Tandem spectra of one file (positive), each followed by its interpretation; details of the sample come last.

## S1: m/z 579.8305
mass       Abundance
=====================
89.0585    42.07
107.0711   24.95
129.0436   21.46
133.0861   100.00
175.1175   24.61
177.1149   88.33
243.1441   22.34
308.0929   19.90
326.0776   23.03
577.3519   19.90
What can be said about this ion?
Low-mass fragments fit 89.0585 C4H9O2+. No confident formula. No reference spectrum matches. Elutes at 3.6 min.

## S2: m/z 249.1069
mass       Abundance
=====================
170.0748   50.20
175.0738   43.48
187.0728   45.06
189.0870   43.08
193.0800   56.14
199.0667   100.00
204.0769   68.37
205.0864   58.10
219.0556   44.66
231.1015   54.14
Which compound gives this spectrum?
Precursor loses C2H4O2 to 189.0870. No confident formula. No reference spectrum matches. Elutes at 2.7 min.

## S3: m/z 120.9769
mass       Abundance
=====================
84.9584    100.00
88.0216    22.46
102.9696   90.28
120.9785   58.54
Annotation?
Reads as inorganic or metal-containing ion. A better scan would help confirm this. Elutes at 2.2 min.

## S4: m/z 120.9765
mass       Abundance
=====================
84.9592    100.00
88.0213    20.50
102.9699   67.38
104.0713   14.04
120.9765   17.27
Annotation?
Reads as inorganic or metal-containing ion. Elutes at 2.4 min.

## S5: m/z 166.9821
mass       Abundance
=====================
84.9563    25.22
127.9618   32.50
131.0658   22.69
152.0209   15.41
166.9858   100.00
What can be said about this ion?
Reads as inorganic or metal-containing ion. A better scan would help confirm this. Elutes at 1.8 min.

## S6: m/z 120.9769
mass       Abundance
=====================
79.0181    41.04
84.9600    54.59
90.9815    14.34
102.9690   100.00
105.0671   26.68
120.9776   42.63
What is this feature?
Reads as inorganic or metal-containing ion. A better scan would help confirm this. Elutes at 2.1 min.

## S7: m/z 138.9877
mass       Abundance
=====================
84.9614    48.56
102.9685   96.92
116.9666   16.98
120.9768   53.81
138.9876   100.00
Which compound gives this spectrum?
Reads as inorganic or metal-containing ion. A better scan would help confirm this. Elutes at 2.2 min.

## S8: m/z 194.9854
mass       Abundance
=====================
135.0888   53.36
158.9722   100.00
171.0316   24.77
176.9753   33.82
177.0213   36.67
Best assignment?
Reads as inorganic or metal-containing ion. A better scan would help confirm this. Elutes at 1.9 min.

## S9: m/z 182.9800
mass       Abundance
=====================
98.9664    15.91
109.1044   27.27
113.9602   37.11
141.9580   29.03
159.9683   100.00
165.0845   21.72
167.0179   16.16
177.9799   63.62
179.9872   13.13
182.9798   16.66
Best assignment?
Reads as inorganic or metal-containing ion. A better scan would help confirm this. Elutes at 1.9 min.

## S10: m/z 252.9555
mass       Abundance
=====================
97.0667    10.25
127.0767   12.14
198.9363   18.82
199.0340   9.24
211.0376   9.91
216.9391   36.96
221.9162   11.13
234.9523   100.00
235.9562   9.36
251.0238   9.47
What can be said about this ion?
Reads as inorganic or metal-containing ion. A better scan would help confirm this. Elutes at 2.4 min.

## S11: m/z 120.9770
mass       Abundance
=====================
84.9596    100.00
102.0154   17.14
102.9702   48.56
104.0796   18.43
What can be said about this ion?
Reads as inorganic or metal-containing ion. A better scan would help confirm this. Elutes at 2.4 min.

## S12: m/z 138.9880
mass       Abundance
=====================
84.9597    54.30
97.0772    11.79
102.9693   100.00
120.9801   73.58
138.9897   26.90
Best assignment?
Reads as inorganic or metal-containing ion. Elutes at 2.1 min.

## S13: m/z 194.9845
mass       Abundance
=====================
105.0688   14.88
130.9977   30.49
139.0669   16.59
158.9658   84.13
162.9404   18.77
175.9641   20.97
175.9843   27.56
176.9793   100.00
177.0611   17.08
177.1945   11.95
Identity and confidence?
Reads as inorganic or metal-containing ion. A better scan would help confirm this. Elutes at 1.9 min.

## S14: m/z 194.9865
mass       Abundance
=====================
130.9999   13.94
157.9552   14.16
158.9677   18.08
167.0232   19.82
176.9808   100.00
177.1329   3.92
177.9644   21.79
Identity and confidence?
Reads as inorganic or metal-containing ion. Elutes at 1.9 min.

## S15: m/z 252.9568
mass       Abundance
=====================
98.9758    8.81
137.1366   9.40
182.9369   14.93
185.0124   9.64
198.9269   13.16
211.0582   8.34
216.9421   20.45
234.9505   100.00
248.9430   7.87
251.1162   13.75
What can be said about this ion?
Reads as inorganic or metal-containing ion. Elutes at 2.2 min.

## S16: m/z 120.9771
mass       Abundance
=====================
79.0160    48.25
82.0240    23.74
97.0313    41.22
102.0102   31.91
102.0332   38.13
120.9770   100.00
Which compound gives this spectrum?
Reads as inorganic or metal-containing ion. A better scan would help confirm this. Elutes at 3.8 min.

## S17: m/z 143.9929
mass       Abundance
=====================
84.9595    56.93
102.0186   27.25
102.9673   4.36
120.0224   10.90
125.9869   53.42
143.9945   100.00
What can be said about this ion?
Reads as inorganic or metal-containing ion. A better scan would help confirm this. Elutes at 1.7 min.

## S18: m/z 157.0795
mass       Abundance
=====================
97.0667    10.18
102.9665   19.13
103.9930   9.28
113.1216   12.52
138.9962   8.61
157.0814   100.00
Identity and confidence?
Ion formula C7H13N2S+; adduct and structure open. A better scan would help confirm this. Elutes at 2.7 min.

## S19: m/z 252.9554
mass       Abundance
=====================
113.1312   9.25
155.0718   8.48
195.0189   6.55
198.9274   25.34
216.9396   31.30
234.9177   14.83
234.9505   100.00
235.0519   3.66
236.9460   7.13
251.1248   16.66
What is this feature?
Reads as inorganic or metal-containing ion. Elutes at 2.4 min.

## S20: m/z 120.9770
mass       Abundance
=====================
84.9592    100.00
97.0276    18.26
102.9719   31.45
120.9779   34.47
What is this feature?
Reads as inorganic or metal-containing ion. Elutes at 2.2 min.

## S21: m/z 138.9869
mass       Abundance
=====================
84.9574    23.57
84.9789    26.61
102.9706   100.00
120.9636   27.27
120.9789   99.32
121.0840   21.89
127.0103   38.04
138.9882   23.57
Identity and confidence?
Reads as inorganic or metal-containing ion. A better scan would help confirm this. Elutes at 2.2 min.

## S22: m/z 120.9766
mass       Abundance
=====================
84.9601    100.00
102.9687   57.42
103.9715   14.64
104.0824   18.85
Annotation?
Reads as inorganic or metal-containing ion. A better scan would help confirm this. Elutes at 1.9 min.

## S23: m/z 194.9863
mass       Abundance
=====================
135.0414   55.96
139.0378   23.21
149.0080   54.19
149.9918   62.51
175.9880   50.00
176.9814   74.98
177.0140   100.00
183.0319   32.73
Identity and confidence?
Reads as inorganic or metal-containing ion. A better scan would help confirm this. Elutes at 2.0 min.

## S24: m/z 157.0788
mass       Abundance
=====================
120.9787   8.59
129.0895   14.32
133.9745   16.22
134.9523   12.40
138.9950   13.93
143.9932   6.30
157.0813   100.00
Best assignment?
Best ion formula, uncertain: C7H13N2S+. A better scan would help confirm this. Elutes at 2.8 min.

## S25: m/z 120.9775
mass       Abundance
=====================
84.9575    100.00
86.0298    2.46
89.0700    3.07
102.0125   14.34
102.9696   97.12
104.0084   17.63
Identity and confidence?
Reads as inorganic or metal-containing ion. Elutes at 2.4 min.

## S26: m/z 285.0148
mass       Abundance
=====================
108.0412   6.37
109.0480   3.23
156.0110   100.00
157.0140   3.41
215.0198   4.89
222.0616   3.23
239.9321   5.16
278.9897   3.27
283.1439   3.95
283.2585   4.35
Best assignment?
Ranked ion formulas (unconfirmed): C11H10O7P+ (score 0.39, explains 49%). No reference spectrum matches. Elutes at 2.7 min.

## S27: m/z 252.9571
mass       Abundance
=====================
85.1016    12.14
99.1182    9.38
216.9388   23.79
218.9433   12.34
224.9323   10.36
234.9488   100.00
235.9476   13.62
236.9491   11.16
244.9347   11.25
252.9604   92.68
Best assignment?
Reads as inorganic or metal-containing ion. A better scan would help confirm this. Elutes at 1.6 min.

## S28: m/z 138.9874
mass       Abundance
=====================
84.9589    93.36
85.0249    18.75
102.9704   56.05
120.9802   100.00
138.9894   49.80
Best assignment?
Reads as inorganic or metal-containing ion. A better scan would help confirm this. Elutes at 2.4 min.

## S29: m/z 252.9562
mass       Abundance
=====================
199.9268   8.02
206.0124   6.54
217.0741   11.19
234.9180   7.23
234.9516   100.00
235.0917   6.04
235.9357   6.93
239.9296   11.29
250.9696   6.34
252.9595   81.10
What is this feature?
Reads as inorganic or metal-containing ion. A better scan would help confirm this. Elutes at 2.5 min.

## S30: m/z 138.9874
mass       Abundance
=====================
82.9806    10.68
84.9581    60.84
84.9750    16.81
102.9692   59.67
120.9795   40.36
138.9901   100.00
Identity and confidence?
Reads as inorganic or metal-containing ion. A better scan would help confirm this. Elutes at 2.4 min.

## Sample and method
Source: Homo sapiens
Mass spectrometer: maXis
Clinical group: healthy
Method: C18 reverse phase, ESI positive, maXis
Extract: ethanol-water 1:1
Material: facial skin swab
Title: Shiseido skin samples
